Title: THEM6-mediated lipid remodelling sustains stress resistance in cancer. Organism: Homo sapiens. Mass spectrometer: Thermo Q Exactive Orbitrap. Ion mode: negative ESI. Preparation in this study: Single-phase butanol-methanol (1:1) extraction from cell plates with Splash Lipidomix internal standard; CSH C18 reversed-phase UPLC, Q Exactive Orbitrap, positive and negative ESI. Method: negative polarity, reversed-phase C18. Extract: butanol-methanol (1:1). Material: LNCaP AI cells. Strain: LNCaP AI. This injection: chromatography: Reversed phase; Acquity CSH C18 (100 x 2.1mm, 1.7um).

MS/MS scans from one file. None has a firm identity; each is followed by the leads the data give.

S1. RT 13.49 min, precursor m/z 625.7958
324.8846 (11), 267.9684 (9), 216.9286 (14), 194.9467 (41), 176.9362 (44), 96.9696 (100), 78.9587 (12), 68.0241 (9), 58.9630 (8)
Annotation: Likely inorganic or metal-containing ion. Confidence 0.80.

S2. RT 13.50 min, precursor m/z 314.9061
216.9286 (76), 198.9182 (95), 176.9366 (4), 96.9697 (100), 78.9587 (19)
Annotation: Likely inorganic or metal-containing ion. Confidence 0.80.

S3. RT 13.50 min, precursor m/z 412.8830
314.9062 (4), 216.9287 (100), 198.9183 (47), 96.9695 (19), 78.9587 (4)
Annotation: Likely inorganic or metal-containing ion. Confidence 0.80.

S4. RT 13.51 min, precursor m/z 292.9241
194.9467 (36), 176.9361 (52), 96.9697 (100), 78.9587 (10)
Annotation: Likely inorganic or metal-containing ion. Confidence 0.80.

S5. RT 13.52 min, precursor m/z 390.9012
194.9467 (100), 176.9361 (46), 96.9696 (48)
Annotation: Likely inorganic or metal-containing ion. Confidence 0.80.

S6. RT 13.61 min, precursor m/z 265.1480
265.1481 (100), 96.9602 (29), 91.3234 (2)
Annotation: Likely formula C12H26O4S ([M-H]-, ion C12H25O4S-). A better scan would help confirm this. Confidence 0.83.
Annotated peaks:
265.1481 C12H25O4S- (precursor)
96.9602 HO4S-
Chance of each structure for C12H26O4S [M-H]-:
Dodecyl sulfate, CCCCCCCCCCCCOS(=O)(=O)O, p=26%
dodecan-5-yl hydrogen sulfate, CCCCCCCC(CCCC)OS(=O)(=O)O, p=3%
dodecan-4-yl hydrogen sulfate, CCCCCCCCC(CCC)OS(=O)(=O)O, p=3%
none of these, p=68%

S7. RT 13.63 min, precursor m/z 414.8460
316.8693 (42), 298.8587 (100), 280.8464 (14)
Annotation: Likely inorganic or metal-containing ion. Confidence 0.80.

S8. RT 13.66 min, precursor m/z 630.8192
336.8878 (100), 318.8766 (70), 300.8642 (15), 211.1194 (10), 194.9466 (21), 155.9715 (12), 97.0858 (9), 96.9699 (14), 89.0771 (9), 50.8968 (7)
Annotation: Likely inorganic or metal-containing ion. Confidence 0.80.

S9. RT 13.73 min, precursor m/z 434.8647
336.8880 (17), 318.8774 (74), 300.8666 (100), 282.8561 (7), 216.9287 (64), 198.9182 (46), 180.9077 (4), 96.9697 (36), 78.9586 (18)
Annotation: Likely inorganic or metal-containing ion. Confidence 0.80.

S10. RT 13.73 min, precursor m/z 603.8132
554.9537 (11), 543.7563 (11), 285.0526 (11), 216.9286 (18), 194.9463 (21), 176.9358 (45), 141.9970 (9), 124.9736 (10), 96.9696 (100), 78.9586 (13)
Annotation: Likely inorganic or metal-containing ion. Confidence 0.80.

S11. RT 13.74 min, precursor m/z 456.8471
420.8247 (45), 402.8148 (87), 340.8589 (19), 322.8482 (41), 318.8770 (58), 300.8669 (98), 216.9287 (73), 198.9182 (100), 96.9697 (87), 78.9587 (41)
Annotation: Likely inorganic or metal-containing ion. Confidence 0.80.

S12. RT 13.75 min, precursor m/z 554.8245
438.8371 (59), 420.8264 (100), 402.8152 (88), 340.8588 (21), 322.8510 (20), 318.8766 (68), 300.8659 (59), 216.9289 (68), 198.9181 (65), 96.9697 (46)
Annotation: Likely inorganic or metal-containing ion. Confidence 0.80.

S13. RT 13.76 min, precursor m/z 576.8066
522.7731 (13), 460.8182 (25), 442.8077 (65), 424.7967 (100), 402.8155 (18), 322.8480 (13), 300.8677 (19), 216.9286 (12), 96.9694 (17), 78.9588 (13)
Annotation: Likely inorganic or metal-containing ion. Confidence 0.80.

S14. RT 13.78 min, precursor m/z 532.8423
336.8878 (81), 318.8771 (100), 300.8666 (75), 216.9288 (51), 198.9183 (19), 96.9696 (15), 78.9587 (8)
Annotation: Likely inorganic or metal-containing ion. Confidence 0.80.

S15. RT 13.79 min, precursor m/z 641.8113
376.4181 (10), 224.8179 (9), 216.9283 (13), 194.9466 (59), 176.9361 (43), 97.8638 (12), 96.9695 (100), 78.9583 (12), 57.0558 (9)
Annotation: Likely inorganic or metal-containing ion. Confidence 0.80.

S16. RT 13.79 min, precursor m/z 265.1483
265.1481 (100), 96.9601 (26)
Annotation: Likely formula C12H26O4S ([M-H]-, ion C12H25O4S-). Likely class: Organic sulfuric acids and derivatives. Confidence 0.86.
Annotated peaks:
265.1481 C12H25O4S- (precursor)
96.9601 HO4S-
Chance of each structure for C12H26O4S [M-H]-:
Dodecyl sulfate, CCCCCCCCCCCCOS(=O)(=O)O, p=30%
none of these, p=70%

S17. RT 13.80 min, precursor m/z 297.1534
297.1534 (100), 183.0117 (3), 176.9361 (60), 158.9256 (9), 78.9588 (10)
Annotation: Likely inorganic or metal-containing ion. Confidence 0.80.

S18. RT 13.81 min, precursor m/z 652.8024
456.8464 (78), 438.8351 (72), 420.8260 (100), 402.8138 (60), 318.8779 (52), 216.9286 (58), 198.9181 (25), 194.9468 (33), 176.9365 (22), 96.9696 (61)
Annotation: Likely inorganic or metal-containing ion. Confidence 0.80.

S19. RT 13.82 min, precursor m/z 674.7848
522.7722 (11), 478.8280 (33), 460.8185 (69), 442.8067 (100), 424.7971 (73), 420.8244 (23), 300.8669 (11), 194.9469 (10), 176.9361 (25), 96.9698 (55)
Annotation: Likely inorganic or metal-containing ion. Confidence 0.80.

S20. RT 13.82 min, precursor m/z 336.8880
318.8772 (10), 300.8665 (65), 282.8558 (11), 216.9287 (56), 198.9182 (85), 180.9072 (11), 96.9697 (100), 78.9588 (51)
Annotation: Likely inorganic or metal-containing ion. Confidence 0.80.

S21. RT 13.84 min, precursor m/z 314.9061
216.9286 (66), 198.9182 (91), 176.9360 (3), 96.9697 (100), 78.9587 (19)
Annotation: Likely inorganic or metal-containing ion. Confidence 0.80.

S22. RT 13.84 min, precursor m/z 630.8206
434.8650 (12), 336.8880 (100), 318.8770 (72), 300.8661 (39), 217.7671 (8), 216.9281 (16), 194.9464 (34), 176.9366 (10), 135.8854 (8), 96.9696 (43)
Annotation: Likely inorganic or metal-containing ion. Confidence 0.80.

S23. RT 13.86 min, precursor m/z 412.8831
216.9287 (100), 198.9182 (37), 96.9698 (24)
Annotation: Likely inorganic or metal-containing ion. Confidence 0.80.

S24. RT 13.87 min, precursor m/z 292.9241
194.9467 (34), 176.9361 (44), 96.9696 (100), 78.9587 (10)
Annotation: Likely inorganic or metal-containing ion. Confidence 0.80.

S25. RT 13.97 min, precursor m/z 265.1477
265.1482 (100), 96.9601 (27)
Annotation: Ion formula probably C12H25O4S-. Confidence 0.70.
Annotated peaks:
265.1482 C12H25O4S- (precursor)
96.9601 HO4S-
Chance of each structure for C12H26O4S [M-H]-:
Dodecyl sulfate, CCCCCCCCCCCCOS(=O)(=O)O, p=16%
none of these, p=84%

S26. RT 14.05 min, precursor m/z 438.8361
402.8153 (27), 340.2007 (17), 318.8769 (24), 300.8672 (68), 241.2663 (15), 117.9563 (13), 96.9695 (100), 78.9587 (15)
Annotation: Likely inorganic or metal-containing ion. Confidence 0.80.

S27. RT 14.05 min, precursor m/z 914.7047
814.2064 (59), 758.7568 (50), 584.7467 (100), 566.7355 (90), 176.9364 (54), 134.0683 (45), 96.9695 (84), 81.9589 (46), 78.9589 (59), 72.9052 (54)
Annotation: Ion formula probably C55H97NO7P-.

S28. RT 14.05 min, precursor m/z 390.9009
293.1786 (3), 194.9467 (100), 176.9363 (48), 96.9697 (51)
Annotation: Likely inorganic or metal-containing ion. Confidence 0.80.

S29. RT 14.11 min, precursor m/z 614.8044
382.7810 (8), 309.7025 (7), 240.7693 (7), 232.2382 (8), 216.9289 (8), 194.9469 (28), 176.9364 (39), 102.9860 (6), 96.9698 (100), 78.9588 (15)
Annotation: Likely inorganic or metal-containing ion. Confidence 0.80.

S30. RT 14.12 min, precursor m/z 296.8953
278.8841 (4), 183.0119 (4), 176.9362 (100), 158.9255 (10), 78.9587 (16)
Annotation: Likely inorganic or metal-containing ion. Confidence 0.80.
